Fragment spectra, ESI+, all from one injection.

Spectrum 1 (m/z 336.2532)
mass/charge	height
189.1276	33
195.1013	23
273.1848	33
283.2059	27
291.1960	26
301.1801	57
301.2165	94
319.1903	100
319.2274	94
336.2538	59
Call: Ion C20H34NO3+, likely [M+NH4]+ of C20H30O3; structure open. Confidence 0.95. RT = 9.6 min.
Peaks:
  189.1276 = C13H17O+ loss of C7H17NO2
  195.1013 = C11H15O3+ loss of C9H19N
  273.1848 = C18H25O2+ loss of C2H9NO
  283.2059 = C20H27O+ loss of 2 H2O + NH3
  291.1960 = C18H27O3+ loss of C2H7N
  301.2165 = C20H29O2+ loss of H2O + NH3
  319.2274 = C20H31O3+ loss of NH3
  336.2538 = precursor

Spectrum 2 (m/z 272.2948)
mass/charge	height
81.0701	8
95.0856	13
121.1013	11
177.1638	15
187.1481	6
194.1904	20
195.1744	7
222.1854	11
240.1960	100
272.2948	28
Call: No confident formula. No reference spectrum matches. RT = 9.5 min

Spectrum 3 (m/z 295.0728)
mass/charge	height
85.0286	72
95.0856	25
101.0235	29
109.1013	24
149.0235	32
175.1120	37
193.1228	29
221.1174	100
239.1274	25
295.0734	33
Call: Low-mass fragments fit 109.1013 C8H13+, 101.0235 C4H5O3+, 95.0856 C7H11+, 85.0286 C4H5O2+. No confident formula. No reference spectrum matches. RT = 9.5 min

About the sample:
Source given for the study: Ocean Environmental Samples
Acquired on: Q Exactive
Study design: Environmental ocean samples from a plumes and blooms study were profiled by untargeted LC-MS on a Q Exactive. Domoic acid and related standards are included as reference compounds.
Method: Q Exactive LC-MS
Study: 220420 PlumesBlooms EnvMetabOrbi
